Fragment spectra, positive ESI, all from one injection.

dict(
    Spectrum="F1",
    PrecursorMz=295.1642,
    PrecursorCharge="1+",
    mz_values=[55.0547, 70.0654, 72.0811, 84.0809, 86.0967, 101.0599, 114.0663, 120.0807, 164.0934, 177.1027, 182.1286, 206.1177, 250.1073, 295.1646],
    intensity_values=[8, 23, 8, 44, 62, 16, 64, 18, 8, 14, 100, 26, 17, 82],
    annotation=["C4H7+", "C4H8N+", "C4H10N+", "C5H10N+", "C5H12N+", "C5H9O2+", "", "C8H10N+", "", "C10H13N2O+", "", "C12H16NO2+ (C3H7NO2 lost)", "C13H16NO4+ (C2H7N lost)", "precursor"]
)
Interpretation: Likely formula C15H22N2O4 ([M+H]+, ion C15H23N2O4+). Eluted at 1.0 min.

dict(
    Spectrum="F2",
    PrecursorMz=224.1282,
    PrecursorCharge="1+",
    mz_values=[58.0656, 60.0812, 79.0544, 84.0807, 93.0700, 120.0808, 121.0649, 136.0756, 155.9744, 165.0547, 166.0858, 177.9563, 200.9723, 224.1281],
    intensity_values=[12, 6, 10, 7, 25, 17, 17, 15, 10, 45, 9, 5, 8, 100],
    annotation=["C3H8N+", "C3H10N+", "C6H7+", "C5H10N+", "C7H9+", "C8H10N+", "C8H9O+", "C8H10NO+ (C4H8O2 lost)", "", "C9H9O3+ (C3H9N lost)", "C9H12NO2+ (C3H6O lost)", "", "", "precursor"]
)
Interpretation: Tentative composition C12H18NO3+. Eluted at 0.9 min.

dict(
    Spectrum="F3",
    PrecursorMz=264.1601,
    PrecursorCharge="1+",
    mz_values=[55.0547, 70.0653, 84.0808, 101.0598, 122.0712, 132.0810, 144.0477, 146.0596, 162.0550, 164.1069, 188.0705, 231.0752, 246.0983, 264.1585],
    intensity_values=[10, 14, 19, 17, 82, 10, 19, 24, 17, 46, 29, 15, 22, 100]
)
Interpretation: Ion formula C15H22NO3+; adduct and structure open. Eluted at 1.1 min.

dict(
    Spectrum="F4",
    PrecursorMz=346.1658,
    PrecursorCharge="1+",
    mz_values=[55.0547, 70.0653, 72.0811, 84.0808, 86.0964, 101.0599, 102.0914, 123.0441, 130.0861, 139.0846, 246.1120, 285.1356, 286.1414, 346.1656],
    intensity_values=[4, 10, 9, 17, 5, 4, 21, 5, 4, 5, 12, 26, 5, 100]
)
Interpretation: Tentative formulas, best first: C19H24NO5+, score 0.41. By mass alone: 102.0914 C5H12NO+, 101.0599 C5H9O2+, 86.0964 C5H12N+, 84.0808 C5H10N+, 72.0811 C4H10N+, 70.0653 C4H8N+, 55.0547 C4H7+. Commonly read as 86.0964 (leucine or isoleucine immonium), 84.0808 (lysine or pipecolate immonium), 70.0653 (proline immonium), though other structures fit. Eluted at 1.1 min.

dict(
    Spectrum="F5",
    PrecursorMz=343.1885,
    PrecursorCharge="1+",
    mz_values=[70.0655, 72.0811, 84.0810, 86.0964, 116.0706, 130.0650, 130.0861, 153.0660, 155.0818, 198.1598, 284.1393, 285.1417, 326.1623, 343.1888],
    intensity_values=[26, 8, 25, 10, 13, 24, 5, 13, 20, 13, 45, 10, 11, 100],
    annotation=["C4H8N+", "C4H10N+", "C5H10N+", "C5H12N+", "C5H10NO2+", "C9H8N+", "C6H12NO2+", "C7H9N2O2+", "C7H11N2O2+", "", "C16H18N3O2+ (CH5N3 lost)", "", "C17H20N5O2+ (NH3 lost)", "precursor"]
)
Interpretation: Likely formula C17H22N6O2 ([M+H]+, ion C17H23N6O2+). Eluted at 1.0 min.
Possible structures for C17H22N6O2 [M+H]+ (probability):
NC(N)=NCCCC1NC(=O)C(Cc2c[nH]c3ccccc23)NC1=O, p=0.50
other, p=0.50

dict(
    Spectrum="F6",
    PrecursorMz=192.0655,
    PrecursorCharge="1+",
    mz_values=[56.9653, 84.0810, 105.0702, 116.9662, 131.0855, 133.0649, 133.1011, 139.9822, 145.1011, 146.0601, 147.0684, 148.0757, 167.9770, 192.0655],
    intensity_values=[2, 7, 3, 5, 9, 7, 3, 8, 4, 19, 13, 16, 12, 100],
    annotation=["", "", "C8H9+ (C2HNO3 lost)", "", "", "C9H9O+ (CHNO2 lost)", "", "", "", "C9H8NO+ (CH2O2 lost)", "C9H9NO+•", "C9H10NO+ (CO2 lost)", "", "precursor"]
)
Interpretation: Likely formula C10H9NO3 ([M+H]+, ion C10H10NO3+). Eluted at 0.9 min.
Possible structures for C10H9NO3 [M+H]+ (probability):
5-hydroxyindole-3-acetic acid, O=C(O)Cc1c[nH]c2ccc(O)cc12, p=0.11
other, p=0.89

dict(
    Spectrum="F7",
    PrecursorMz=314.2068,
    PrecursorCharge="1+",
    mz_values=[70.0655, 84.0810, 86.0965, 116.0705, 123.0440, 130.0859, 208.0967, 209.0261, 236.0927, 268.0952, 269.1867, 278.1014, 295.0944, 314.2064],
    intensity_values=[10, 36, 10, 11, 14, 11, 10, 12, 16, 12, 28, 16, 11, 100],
    annotation=["C4H8N+", "C5H10N+", "C5H12N+", "C5H10NO2+", "C7H7O2+", "C6H12NO2+", "", "", "", "", "C14H25N2O3+ (CH3NO lost)", "", "", "precursor"]
)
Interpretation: Ion formula C15H28N3O4+; adduct and structure open. This scan alone may not settle the call. Eluted at 1.0 min.

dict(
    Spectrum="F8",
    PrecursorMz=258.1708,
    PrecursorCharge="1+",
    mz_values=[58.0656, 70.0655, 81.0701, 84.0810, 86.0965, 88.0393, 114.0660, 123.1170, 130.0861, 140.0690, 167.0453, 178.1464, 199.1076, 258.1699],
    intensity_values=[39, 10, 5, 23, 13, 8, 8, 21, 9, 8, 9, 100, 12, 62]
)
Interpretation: Tentative composition C13H24NO4+. Eluted at 0.9 min.

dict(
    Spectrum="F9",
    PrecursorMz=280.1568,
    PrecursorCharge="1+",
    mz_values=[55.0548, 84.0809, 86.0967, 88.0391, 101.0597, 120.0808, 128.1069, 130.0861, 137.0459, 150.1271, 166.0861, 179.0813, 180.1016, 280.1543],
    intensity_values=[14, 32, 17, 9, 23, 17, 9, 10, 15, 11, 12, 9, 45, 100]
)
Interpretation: Tentative formulas, best first: C12H26NO4S+, score 0.30. By mass alone: 150.1271 C10H16N+, 120.0808 C8H10N+, 88.0391 C3H6NO2+, 86.0967 C5H12N+, 84.0809 C5H10N+, 55.0548 C4H7+. Commonly read as 120.0808 (phenylalanine immonium), 86.0967 (leucine or isoleucine immonium), 84.0809 (lysine or pipecolate immonium), though other structures fit. Eluted at 1.0 min.

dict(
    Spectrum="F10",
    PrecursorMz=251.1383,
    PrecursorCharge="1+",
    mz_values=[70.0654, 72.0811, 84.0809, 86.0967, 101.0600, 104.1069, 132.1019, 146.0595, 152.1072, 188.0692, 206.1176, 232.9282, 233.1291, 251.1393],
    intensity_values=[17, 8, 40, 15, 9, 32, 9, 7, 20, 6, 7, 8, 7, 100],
    annotation=["C4H8N+", "C4H10N+", "C5H10N+", "C5H12N+", "C5H9O2+", "C5H14NO+", "C6H14NO2+", "C9H8NO+", "C9H14NO+ (C4H5NO2 lost)", "", "C12H16NO2+ (CH3NO lost)", "", "C13H17N2O2+ (H2O lost)", "precursor"]
)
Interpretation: [M+H]+ of C13H18N2O3; a weak lead is Caffeoyl putrescin, NCCCCNC(=O)C=Cc1ccc(O)c(O)c1 or something close to it. This scan alone may not settle the call. Eluted at 0.9 min.
Possible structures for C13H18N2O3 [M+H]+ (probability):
Caffeoyl putrescin, NCCCCNC(=O)C=Cc1ccc(O)c(O)c1, p=0.32
NCCCCNC(=O)C=Cc1c(O)cccc1O (in silico), p=0.03
other, p=0.65

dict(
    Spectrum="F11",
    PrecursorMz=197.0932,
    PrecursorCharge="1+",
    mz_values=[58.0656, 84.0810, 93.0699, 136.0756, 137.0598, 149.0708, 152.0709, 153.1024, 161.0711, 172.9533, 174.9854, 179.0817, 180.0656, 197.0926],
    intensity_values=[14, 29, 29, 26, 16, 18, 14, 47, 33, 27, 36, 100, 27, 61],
    annotation=["C3H8N+", "C5H10N+", "C7H9+", "C8H10NO+ (CH3NO2 lost)", "C8H9O2+ (CH4N2O lost)", "C8H9N2O+ (CH4O2 lost)", "C8H10NO2+ (CH3NO lost)", "C8H13N2O+ (CO2 lost)", "C9H9N2O+ (2 H2O lost)", "", "", "C9H11N2O2+ (H2O lost)", "C9H10NO3+ (NH3 lost)", "precursor"]
)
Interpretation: Tentative composition C9H13N2O3+. This scan alone may not settle the call. Eluted at 0.9 min.

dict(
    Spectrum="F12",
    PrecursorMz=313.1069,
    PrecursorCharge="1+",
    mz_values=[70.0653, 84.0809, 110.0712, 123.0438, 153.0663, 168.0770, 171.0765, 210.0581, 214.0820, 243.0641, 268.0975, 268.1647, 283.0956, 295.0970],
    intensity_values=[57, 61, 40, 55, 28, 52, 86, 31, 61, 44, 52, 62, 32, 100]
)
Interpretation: Neutral losses: H2O to 295.0970, CH2O to 283.0956. By mass alone: 171.0765 C7H11N2O3+, 84.0809 C5H10N+, 70.0653 C4H8N+. Commonly read as 84.0809 (lysine or pipecolate immonium), 70.0653 (proline immonium), though other structures fit. Eluted at 0.9 min.

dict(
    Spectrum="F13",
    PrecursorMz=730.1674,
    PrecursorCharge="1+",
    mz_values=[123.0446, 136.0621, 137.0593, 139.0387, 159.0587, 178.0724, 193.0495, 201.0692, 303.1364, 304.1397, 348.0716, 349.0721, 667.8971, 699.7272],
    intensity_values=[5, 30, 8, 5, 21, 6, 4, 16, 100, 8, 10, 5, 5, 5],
    annotation=["C7H7O2+", "C5H6N5+ protonated adenine", "", "", "C6H11N2OS+", "C7H8N5O+", "", "", "", "", "", "", "", ""]
)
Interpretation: Likely 3'-dephospho-acetyl-coenzyme A, CC(=O)SCCNC(=O)CCNC(=O)C(O)C(C)(C)COP(=O)(O)OP(=O)(O)OCC1OC(n2cnc3c(N)ncnc32)C(O)C1O (C23H37N7O14P2S, [M+H]+). Likely class: Fatty Acyls. Eluted at 1.1 min.
Possible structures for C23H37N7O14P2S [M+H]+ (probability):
3'-dephospho-acetyl-coenzyme A, CC(=O)SCCNC(=O)CCNC(=O)C(O)C(C)(C)COP(=O)(O)OP(=O)(O)OCC1OC(n2cnc3c(N)ncnc32)C(O)C1O, p=0.71
other, p=0.29

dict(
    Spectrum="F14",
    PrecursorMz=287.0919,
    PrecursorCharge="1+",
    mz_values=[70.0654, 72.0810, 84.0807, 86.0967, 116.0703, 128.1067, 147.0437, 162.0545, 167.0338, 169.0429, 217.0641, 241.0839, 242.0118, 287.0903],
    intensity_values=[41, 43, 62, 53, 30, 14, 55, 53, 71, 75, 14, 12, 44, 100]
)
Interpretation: By mass alone: 116.0703 C5H10NO2+, 86.0967 C5H12N+, 84.0807 C5H10N+, 72.0810 C4H10N+, 70.0654 C4H8N+. Commonly read as 86.0967 (leucine or isoleucine immonium), 84.0807 (lysine or pipecolate immonium), 70.0654 (proline immonium), though other structures fit. Eluted at 1.0 min.

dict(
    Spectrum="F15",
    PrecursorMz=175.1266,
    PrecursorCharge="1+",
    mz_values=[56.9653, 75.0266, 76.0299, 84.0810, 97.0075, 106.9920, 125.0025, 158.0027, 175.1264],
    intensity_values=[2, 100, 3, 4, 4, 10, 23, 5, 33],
    annotation=["", "C3H7S+", "", "", "", "", "", "", "precursor"]
)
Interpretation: Likely formula C8H18N2S ([M+H]+, ion C8H19N2S+). Eluted at 1.1 min.
Possible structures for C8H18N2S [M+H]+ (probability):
N-(2-methylsulfanylethyl)piperidin-4-amine, CSCCNC1CCNCC1, p=0.39
other, p=0.61

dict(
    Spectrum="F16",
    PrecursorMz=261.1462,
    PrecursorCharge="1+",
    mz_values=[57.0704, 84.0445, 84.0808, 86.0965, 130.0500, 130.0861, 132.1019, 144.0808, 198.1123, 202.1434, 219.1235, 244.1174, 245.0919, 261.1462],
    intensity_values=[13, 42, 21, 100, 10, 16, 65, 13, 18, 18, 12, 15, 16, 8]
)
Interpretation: By mass alone: 130.0500 C5H8NO3+, 86.0965 C5H12N+, 84.0808 C5H10N+, 84.0445 C4H6NO+, 57.0704 C4H9+. Commonly read as 86.0965 (leucine or isoleucine immonium), 84.0808 (lysine or pipecolate immonium), 84.0445 (glutamate or glutamine fragment), though other structures fit. Eluted at 1.1 min.

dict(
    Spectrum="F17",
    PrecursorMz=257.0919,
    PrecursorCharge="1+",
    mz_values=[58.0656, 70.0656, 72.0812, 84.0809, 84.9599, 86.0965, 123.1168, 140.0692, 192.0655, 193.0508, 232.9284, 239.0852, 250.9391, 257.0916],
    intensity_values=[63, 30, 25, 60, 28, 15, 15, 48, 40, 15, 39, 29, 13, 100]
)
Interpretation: Tentative composition C14H13N2O3+. Eluted at 1.0 min.

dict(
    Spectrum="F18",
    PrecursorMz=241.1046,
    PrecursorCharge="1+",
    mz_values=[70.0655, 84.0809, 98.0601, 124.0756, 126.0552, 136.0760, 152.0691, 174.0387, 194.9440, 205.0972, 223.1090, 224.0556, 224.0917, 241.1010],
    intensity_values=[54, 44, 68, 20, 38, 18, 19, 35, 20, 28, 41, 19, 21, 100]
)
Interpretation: By mass alone: 136.0760 C8H10NO+, 98.0601 C5H8NO+, 84.0809 C5H10N+, 70.0655 C4H8N+. Commonly read as 136.0760 (tyrosine immonium), 84.0809 (lysine or pipecolate immonium), 70.0655 (proline immonium), though other structures fit. Eluted at 0.9 min.

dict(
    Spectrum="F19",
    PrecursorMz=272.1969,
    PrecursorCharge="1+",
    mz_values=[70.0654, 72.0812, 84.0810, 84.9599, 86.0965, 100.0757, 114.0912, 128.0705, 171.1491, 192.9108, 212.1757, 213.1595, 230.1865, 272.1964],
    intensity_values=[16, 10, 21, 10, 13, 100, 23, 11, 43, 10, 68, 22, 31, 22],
    annotation=["C4H8N+", "C4H10N+", "C5H10N+", "", "C5H12N+", "C5H10NO+", "C6H12NO+", "C6H10NO2+", "C9H19N2O+", "", "C11H22N3O+ (C2H4O2 lost)", "C11H21N2O2+ (C2H5NO lost)", "C11H24N3O2+ (C2H2O lost)", "precursor"]
)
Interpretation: [M+H]+ of C13H25N3O3; best candidate, uncertain: N-[4-[3-acetamidopropyl(acetyl)amino]butyl]acetamide, CC(=O)NCCCCN(CCCNC(C)=O)C(C)=O. Eluted at 1.1 min.
Possible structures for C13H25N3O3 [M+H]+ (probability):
N-[4-[3-acetamidopropyl(acetyl)amino]butyl]acetamide, CC(=O)NCCCCN(CCCNC(C)=O)C(C)=O, p=0.55
other, p=0.45

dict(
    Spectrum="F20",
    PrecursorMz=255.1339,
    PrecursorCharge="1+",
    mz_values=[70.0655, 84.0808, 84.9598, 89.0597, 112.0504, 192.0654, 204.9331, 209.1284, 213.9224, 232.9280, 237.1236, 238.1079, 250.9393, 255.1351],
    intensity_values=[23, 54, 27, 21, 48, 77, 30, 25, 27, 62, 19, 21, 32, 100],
    annotation=["C4H8N+", "C5H10N+", "", "C4H9O2+", "", "C10H10NO3+ (C2H9NO lost)", "", "C11H17N2O2+ (CH2O2 lost)", "", "", "C12H17N2O3+ (H2O lost)", "C12H16NO4+ (NH3 lost)", "", "precursor"]
)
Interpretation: Ion formula C12H19N2O4+; adduct and structure open. This scan alone may not settle the call. Eluted at 0.9 min.

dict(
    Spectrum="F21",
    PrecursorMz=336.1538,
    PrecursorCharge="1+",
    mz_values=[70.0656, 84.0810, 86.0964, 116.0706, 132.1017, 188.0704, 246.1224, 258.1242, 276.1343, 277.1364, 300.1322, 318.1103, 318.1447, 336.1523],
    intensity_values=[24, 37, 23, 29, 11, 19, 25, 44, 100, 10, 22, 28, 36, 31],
    annotation=["C4H8N+", "C5H10N+", "C5H12N+", "C5H10NO2+", "C6H14NO2+", "C11H10NO2+", "C13H16N3O2+ (C3H6O3 lost)", "C14H16N3O2+ (C2H6O3 lost)", "C14H18N3O3+ (C2H4O2 lost)", "", "", "", "C16H20N3O4+ (H2O lost)", "precursor"]
)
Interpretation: Likely formula C16H21N3O5 ([M+H]+, ion C16H22N3O5+). This scan alone may not settle the call. Eluted at 1.1 min.

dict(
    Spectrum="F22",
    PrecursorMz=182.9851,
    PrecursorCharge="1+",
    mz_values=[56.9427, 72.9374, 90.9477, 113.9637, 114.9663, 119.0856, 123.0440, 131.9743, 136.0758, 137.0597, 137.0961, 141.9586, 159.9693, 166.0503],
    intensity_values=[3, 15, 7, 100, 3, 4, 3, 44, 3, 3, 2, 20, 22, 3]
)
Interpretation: Reads as inorganic or metal-containing ion. Eluted at 1.1 min.

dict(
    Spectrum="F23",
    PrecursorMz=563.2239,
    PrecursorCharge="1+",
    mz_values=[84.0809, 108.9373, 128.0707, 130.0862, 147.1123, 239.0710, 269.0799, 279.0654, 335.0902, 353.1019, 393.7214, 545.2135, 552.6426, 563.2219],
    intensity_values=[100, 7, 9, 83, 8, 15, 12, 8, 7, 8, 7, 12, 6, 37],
    annotation=["C5H10N+", "", "C6H10NO2+", "C6H12NO2+", "C6H15N2O2+", "C15H11O3+", "C16H13O4+", "C17H11O4+", "", "C20H17O6+", "", "C27H33N2O10+ (H2O lost)", "", "precursor"]
)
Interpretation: Tentative composition C27H35N2O11+. Eluted at 1.1 min.

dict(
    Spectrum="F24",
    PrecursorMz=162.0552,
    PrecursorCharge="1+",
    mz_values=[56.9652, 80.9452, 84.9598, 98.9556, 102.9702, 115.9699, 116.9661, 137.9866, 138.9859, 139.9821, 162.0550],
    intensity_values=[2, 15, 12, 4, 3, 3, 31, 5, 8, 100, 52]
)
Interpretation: Probably not a sample metabolite as such: magnesium adduct ion, MgC3H12N3OS+. Eluted at 1.1 min.

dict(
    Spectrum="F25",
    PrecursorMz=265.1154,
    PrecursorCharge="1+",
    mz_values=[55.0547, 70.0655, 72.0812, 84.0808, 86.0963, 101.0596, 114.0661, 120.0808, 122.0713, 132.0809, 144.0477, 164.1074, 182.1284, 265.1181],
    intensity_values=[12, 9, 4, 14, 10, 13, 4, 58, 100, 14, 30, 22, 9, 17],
    annotation=["C4H7+", "C4H8N+", "C4H10N+", "C5H10N+", "C5H12N+", "C5H9O2+", "", "C8H10N+", "", "C9H10N+", "", "C10H14NO+", "", "precursor"]
)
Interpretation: Tentative composition C11H18N2NaO4+. This ion alone may not settle the call. Eluted at 0.9 min.

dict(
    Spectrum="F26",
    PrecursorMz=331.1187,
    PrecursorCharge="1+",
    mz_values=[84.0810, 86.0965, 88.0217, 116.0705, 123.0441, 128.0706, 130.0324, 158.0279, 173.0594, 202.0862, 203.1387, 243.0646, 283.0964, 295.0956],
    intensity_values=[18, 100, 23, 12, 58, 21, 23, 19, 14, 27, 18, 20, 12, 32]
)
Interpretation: Tentative formulas, best first: C10H25N2O6P2+, score 0.14. By mass alone: 116.0705 C5H10NO2+, 86.0965 C5H12N+, 84.0810 C5H10N+. Commonly read as 86.0965 (leucine or isoleucine immonium), 84.0810 (lysine or pipecolate immonium), though other structures fit. Eluted at 0.9 min.

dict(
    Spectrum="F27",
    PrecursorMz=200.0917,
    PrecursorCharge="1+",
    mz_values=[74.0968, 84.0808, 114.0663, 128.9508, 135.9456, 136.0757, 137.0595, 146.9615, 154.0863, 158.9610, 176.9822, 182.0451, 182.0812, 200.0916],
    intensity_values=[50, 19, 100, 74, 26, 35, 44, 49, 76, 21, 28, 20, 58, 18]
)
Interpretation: Ion formula C9H14NO4+; adduct and structure open. Eluted at 0.9 min.

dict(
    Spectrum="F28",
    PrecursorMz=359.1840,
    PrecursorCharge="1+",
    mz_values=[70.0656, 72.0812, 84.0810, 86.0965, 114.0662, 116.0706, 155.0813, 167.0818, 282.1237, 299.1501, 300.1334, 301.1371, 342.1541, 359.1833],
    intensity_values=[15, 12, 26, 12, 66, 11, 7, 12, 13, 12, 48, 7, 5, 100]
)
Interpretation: By mass alone: 116.0706 C5H10NO2+, 86.0965 C5H12N+, 84.0810 C5H10N+, 72.0812 C4H10N+, 70.0656 C4H8N+. Commonly read as 86.0965 (leucine or isoleucine immonium), 84.0810 (lysine or pipecolate immonium), 70.0656 (proline immonium), though other structures fit. Eluted at 0.9 min.

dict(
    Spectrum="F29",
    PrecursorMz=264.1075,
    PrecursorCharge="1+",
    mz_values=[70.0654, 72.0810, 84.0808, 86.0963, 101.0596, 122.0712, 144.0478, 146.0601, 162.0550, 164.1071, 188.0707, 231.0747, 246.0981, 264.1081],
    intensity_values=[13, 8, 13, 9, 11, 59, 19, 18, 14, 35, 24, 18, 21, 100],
    annotation=["C4H8N+", "C4H10N+", "C5H10N+", "", "C5H9O2+", "C6H8N3+", "", "C9H8NO+", "C9H8NO2+", "", "", "C10H9N5O2+•", "C11H12N5O2+ (H2O lost)", "precursor"]
)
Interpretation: Tentative composition C11H14N5O3+. Eluted at 1.1 min.

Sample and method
Organism: Mus musculus
Mass spectrometer: Q Exactive
Study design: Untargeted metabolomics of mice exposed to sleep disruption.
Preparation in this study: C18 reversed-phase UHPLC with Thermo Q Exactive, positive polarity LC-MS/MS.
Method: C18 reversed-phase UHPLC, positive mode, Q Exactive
Strain: C57BL/6N
Treatment: sleep disruption (group not specified)
Dataset: ONR MouseStudy
MassIVE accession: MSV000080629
